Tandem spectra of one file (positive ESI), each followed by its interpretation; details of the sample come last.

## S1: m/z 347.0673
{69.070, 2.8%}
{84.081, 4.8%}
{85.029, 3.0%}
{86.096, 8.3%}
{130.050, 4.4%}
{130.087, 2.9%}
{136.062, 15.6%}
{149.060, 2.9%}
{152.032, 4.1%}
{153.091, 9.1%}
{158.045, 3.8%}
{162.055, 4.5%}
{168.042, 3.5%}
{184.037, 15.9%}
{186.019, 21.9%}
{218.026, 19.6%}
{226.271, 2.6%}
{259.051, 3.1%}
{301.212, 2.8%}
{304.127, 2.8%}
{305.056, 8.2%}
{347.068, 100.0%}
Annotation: Neutral losses: C2H2O to 305.056, C5H7NO3 to 218.026. Fragments with one fitting formula: 158.045 C6H8NO4+, 136.062 C5H6N5+, 130.087 C6H12NO2+, 130.050 C5H8NO3+, 86.096 C5H12N+, 85.029 C4H5O2+, 84.081 C5H10N+, 69.070 C5H9+. Often a marker: 136.062 (protonated adenine), 86.096 (leucine or isoleucine immonium), 84.081 (lysine or pipecolate immonium); isomers are possible. No formula scored well. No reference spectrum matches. RT 121 s.

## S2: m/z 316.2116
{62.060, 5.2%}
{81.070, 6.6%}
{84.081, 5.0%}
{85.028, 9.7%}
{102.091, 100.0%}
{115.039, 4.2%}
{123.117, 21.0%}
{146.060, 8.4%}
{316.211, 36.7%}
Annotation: C16H30NO5+; most likely C16H29NO5 as [M+H]+. No structure assigned. Estimated probability 0.84. RT 123 s.
Chance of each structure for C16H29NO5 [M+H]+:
- CC1(C)CC(OC(=O)CCCC(=O)O)CC(C)(C)N1CCO (in silico): 5%
- COC(=O)CCC(=O)OCCN1C(C)(C)CC(O)CC1(C)C: 3%
- COC(=O)CCC(=O)OC1CC(C)(C)N(CCO)C(C)(C)C1 (in silico): 3%
- not listed: 89%
Fragment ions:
- 62.060 C2H8NO+
- 81.070 C6H9+
- 84.081 C5H10N+
- 85.028 C4H5O2+
- 102.091 C5H12NO+
- 115.039 C5H7O3+
- 123.117 C9H15+
- 146.060 C9H8NO+
- 316.211 precursor

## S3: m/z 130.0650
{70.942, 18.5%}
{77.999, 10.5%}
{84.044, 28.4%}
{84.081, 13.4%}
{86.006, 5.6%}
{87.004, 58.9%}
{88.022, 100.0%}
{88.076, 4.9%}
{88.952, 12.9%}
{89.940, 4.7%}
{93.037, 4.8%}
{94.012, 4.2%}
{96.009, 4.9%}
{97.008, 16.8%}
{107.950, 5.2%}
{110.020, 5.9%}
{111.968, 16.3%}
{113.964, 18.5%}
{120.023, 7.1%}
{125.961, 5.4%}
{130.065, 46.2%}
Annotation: Tentative composition C9H8N+. May be an in-source fragment. Much of the strong signal is not assigned to this ion. RT 124 s.

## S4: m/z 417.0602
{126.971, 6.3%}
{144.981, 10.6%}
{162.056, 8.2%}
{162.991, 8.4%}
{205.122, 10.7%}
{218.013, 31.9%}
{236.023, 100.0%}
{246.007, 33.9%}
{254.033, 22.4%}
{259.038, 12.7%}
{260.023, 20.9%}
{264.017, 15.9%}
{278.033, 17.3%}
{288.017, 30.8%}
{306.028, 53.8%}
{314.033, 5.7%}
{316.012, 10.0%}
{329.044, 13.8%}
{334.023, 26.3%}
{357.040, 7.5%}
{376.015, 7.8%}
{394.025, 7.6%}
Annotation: Neutral losses: C5H7NO3 to 288.017. Formula candidates: C15H17N2O10S+, score 0.15. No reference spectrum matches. RT 125 s.

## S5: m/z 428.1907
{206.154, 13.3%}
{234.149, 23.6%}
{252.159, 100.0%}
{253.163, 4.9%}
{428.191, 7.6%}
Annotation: Tentative composition C20H30NO9+. Estimated probability 0.53. RT 126 s.
Fragment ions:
- 206.154 C13H20NO+
- 234.149 C14H20NO2+
- 252.159 C14H22NO3+
- 428.191 precursor

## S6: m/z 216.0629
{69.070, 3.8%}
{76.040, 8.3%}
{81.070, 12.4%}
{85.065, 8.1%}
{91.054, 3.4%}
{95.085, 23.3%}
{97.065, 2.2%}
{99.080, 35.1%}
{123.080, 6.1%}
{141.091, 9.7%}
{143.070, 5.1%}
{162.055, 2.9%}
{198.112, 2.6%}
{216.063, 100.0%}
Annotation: Composition C10H11NNaO3+; not identified further. Likely class: Carboxylic acids and derivatives. Another ion of the same compound would help confirm this. Estimated probability 0.97. RT 127 s.
Fragment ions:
- 69.070 C5H9+
- 76.040 C2H6NO2+
- 81.070 C6H9+
- 85.065 C5H9O+
- 91.054 C7H7+
- 95.085 C7H11+
- 97.065 C6H9O+
- 123.080 C8H11O+ (C2NNaO2 lost)
- 162.055 C9H8NO2+ (CH3NaO lost)
- 216.063 precursor

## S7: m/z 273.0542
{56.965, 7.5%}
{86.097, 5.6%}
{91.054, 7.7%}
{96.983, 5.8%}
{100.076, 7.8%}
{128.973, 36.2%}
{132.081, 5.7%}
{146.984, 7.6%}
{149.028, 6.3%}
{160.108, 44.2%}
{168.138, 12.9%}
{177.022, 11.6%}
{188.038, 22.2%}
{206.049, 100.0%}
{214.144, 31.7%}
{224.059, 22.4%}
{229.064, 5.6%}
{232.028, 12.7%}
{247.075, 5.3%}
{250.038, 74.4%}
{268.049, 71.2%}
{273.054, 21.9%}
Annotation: Probably not a sample metabolite as such: calcium adduct ion, CaC12H13N2O3+. Estimated probability 0.56. RT 127 s.

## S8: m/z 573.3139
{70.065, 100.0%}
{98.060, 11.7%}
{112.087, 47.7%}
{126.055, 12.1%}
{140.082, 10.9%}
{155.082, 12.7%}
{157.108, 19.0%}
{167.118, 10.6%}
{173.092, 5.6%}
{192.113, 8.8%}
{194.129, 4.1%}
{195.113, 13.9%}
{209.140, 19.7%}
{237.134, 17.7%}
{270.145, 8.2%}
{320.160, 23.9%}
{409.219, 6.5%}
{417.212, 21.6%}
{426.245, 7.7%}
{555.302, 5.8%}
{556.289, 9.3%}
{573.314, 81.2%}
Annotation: Tentatively NC(N)=NCCCC(N)C(=O)N1CCCC1C(=O)N1CCCC1C(=O)NCC(=O)NC(Cc1ccccc1)C(=O)O or a related isomer (C27H40N8O6, [M+H]+). Likely class: Polypeptides. Estimated probability 0.63. RT 130 s.
Chance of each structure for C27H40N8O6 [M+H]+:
- NC(N)=NCCCC(N)C(=O)N1CCCC1C(=O)N1CCCC1C(=O)NCC(=O)NC(Cc1ccccc1)C(=O)O: 63%
- not listed: 37%
Fragment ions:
- 70.065 C4H8N+
- 98.060 C5H8NO+
- 112.087 C5H10N3+
- 126.055 C6H8NO2+
- 140.082 C6H10N3O+
- 155.082 C7H11N2O2+
- 157.108 C6H13N4O+
- 167.118 C9H15N2O+
- 173.092 C7H13N2O3+
- 192.113 C10H14N3O+
- 194.129 C10H16N3O+
- 195.113 C10H15N2O2+
- 209.140 C10H17N4O+
- 237.134 C11H17N4O2+
- 270.145 C12H20N3O4+
- 320.160 C16H22N3O4+
- 409.219 C18H29N6O5+
- 417.212 C21H29N4O5+
- 426.245 C18H32N7O5+
- 555.302 C27H39N8O5+ (H2O lost)
- 556.289 C27H38N7O6+ (NH3 lost)
- 573.314 precursor

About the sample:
Sample origin: Mus musculus
Acquired on: Q Exactive
Preparation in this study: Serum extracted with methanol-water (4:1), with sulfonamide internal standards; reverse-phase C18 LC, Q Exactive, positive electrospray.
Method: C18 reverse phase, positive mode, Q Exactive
Strain: C57BL/6N
Health: healthy
Treatment: control (no sleep deprivation)
Extract: methanol-water (4:1)
Material: serum
Data set: ONR Primary - plasma
Tags: sleep, GNPS, plasma, metabolomics
MassIVE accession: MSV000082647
